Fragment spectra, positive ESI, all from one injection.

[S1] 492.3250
363.172:100[C20H28O4P+] 307.110:65[C16H20O4P+] 251.047:57[C12H12O4P+] 419.235:35[C24H36O4P+] 91.892:26 57.070:23[C4H9+] 364.176:19 420.239:15 308.113:13 289.303:8 272.724:7 152.189:7 95.937:7 89.982:6 62.988:6
Annotation?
Tentatively bis(2,4-ditert-butylphenyl) hydrogen phosphate, CC(C)(C)c1ccc(OP(=O)(O)Oc2ccc(C(C)(C)C)cc2C(C)(C)C)c(C(C)(C)C)c1 (C28H43O4P, [M+NH4]+). Class: Organic phosphoric acids and derivatives. Eluted at 406 s.
Chance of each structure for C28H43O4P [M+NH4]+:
bis(2,4-ditert-butylphenyl) hydrogen phosphate, CC(C)(C)c1ccc(OP(=O)(O)Oc2ccc(C(C)(C)C)cc2C(C)(C)C)c(C(C)(C)C)c1 (0.62)
bis(2,6-ditert-butylphenyl) hydrogen phosphate, CC(C)(C)c1cccc(C(C)(C)C)c1OP(=O)(O)Oc1c(C(C)(C)C)cccc1C(C)(C)C (0.04)
bis(3,5-ditert-butylphenyl) hydrogen phosphate, CC(C)(C)c1cc(OP(=O)(O)Oc2cc(C(C)(C)C)cc(C(C)(C)C)c2)cc(C(C)(C)C)c1 (0.03)
none of these (0.31)

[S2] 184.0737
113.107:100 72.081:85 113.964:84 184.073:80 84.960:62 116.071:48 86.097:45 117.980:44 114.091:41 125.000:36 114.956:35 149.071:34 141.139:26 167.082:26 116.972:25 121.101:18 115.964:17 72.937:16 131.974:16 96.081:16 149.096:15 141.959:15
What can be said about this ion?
Best ion formula, uncertain: C5H15NO4P+. This spectrum alone may not be enough to confirm it. Some main peaks are unassigned, so the spectrum may be mixed. Eluted at 298 s.

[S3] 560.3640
89.060:100[C4H9O2+] 133.086:34[C6H13O3+] 87.044:25[C4H7O2+] 452.002:8 480.113:8 362.243:7 487.667:7 489.313:6 89.026:6 426.957:6 265.724:6 102.027:6 71.998:5 71.057:5
Which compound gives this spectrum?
Best ion formula, uncertain: C25H54NO12+. This spectrum alone may not be enough to confirm it. Eluted at 195 s.

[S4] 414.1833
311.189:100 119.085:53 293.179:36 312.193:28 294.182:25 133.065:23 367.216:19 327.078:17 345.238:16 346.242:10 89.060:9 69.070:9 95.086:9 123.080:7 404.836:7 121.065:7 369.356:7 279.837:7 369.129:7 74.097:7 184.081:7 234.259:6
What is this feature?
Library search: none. Formula: undetermined. By mass alone: 123.080 C8H11O+, 121.065 C8H9O+, 119.085 C9H11+, 95.086 C7H11+, 89.060 C4H9O2+, 74.097 C4H12N+, 69.070 C5H9+. Eluted at 350 s.

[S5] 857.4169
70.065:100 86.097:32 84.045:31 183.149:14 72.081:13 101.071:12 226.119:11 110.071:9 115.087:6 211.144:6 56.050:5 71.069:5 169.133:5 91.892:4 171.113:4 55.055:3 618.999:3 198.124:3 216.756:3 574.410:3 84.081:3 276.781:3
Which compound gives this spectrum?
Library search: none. Formula: undetermined. By mass alone: 115.087 C5H11N2O+, 110.071 C5H8N3+, 101.071 C4H9N2O+, 86.097 C5H12N+, 84.045 C4H6NO+, 72.081 C4H10N+, 70.065 C4H8N+, 56.050 C3H6N+. Eluted at 247 s.

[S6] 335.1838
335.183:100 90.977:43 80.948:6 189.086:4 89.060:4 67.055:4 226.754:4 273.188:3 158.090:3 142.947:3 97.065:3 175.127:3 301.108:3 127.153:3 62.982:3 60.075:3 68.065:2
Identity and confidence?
Best ion formula, uncertain: C17H28NaO5+. Another ion of the same compound would help confirm this. Eluted at 251 s.

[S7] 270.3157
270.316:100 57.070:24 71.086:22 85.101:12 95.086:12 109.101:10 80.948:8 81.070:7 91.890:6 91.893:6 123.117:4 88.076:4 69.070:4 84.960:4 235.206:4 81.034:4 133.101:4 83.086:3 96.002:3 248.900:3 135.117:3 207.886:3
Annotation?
Composition C18H40N+; not identified further. Eluted at 333 s.

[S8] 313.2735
313.274:100[C19H37O3+ precursor] 295.227:87 71.086:56[C5H11+] 57.070:54[C4H9+] 277.216:49 95.086:45[C7H11+] 85.101:32[C6H13+] 81.070:31[C6H9+] 69.070:27[C5H9+] 109.101:25[C8H13+] 83.086:25[C6H11+] 149.060:24 296.230:23 290.106:19 67.055:19[C5H7+] 97.101:19[C7H13+] 228.074:18 118.967:18 227.070:18 176.986:18 90.977:17 135.117:17[C10H15+]
Annotation?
Composition C19H37O3+; not identified further. Possibly formed in the source. Eluted at 296 s.

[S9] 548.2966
104.107:100[C5H14NO+] 184.073:46 207.998:36[C3H8NNaO6P+] 341.305:31[C21H41O3+] 120.966:31 105.110:25 86.097:23[C5H12N+] 195.003:16[C3H9NaO6P+] 461.263:15[C21H43NaO7P+] 146.982:15[C2H5NaO4P+] 57.070:15[C4H9+] 90.977:14 71.086:10[C5H11+] 85.101:10[C6H13+] 342.308:10 443.254:8[C21H41NaO6P+] 91.892:8 109.101:7[C8H13+] 95.086:7[C7H11+] 200.017:7[C5H7NNaO6+] 245.149:7 81.070:6[C6H9+]
Identity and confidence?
A weak lead: LPS 18:0, C24H48NO9P, [M+Na]+. Eluted at 336 s.

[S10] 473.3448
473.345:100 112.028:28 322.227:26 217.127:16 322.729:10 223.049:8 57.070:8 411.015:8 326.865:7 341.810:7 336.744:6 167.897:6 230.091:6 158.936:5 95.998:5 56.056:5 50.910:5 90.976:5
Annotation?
Best ion formula, uncertain: C24H50NaO7+. Another ion of the same compound would help confirm this. Eluted at 344 s.

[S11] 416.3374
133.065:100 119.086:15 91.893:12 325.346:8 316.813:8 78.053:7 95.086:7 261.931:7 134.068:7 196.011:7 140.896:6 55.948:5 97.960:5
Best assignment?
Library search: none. Formula candidates: C23H46NO5+, score 0.50. Under C23H46NO5+: main product ions: 325.346 C22H45O+, 133.065 C9H9O+, 119.086 C9H11+, 95.086 C7H11+. Eluted at 315 s.

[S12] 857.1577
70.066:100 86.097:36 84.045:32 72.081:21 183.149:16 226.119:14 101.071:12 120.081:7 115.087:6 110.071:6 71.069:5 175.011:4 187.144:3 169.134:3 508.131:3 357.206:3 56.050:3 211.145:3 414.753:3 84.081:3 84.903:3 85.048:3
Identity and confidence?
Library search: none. Formula: undetermined. By mass alone: 120.081 C8H10N+, 115.087 C5H11N2O+, 110.071 C5H8N3+, 101.071 C4H9N2O+, 86.097 C5H12N+, 84.045 C4H6NO+, 72.081 C4H10N+, 70.066 C4H8N+. Eluted at 251 s.

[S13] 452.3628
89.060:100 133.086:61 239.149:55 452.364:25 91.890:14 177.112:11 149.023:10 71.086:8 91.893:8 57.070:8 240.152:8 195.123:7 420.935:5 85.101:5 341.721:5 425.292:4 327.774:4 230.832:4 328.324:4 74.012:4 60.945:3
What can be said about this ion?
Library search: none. Formula: undetermined. By mass alone: 133.086 C6H13O3+, 89.060 C4H9O2+, 71.086 C5H11+. Eluted at 394 s.

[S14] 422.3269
127.112:100[C8H15O+] 149.024:38[C8H5O3+] 109.101:32[C8H13+] 184.951:30 71.086:17[C5H11+] 89.060:14 57.070:9[C4H9+] 239.149:9 133.086:8 128.115:8 365.105:6 95.086:6[C7H11+] 91.892:5 121.101:5[C9H13+] 113.096:4[C7H13O+] 195.122:4 133.102:4 81.070:4 247.955:4 119.086:3 245.040:3 110.105:3
What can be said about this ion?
Likely formula C25H40O4 ([M+NH4]+, ion C25H44NO4+). Eluted at 377 s.

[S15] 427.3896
324.326:100[C21H42NO+] 325.330:22 313.274:14[C19H37O3+] 95.086:5[C7H11+] 155.011:5 71.086:4[C5H11+] 57.070:4 85.101:3 83.086:3 81.070:3 109.101:2 314.276:2
Identity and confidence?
Likely carboxymethyl-dimethyl-[3-(octadecanoylamino)propyl]azanium, CCCCCCCCCCCCCCCCCC(=O)NCCC[N+](C)(C)CC(=O)[O-] or a close isomer (C25H50N2O3, [M+H]+). Class: Carboxylic acids and derivatives. Eluted at 332 s.
Chance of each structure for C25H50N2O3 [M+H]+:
carboxymethyl-dimethyl-[3-(octadecanoylamino)propyl]azanium, CCCCCCCCCCCCCCCCCC(=O)NCCC[N+](C)(C)CC(=O)[O-] (0.79)
none of these (0.21)

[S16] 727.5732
184.073:100 86.097:23[C5H12N+] 146.982:16[C2H5NaO4P+] 337.274:4 91.891:3 81.070:3 125.000:3 544.506:3
What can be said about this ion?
Best ion formula, uncertain: C39H81N2NaO6P+. This spectrum alone may not be enough to confirm it. Eluted at 408 s.

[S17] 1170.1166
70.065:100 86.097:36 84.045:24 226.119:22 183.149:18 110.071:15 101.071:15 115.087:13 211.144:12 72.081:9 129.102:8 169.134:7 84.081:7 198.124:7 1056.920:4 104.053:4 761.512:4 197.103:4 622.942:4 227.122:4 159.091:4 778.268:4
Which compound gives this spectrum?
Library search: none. Formula: undetermined. By mass alone: 169.134 C9H17N2O+, 129.102 C6H13N2O+, 115.087 C5H11N2O+, 110.071 C5H8N3+, 101.071 C4H9N2O+, 86.097 C5H12N+, 84.081 C5H10N+, 84.045 C4H6NO+, 72.081 C4H10N+, 70.065 C4H8N+. Eluted at 244 s.

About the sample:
Sample origin: Homo sapiens
MS platform: Q Exactive
Material: human milk
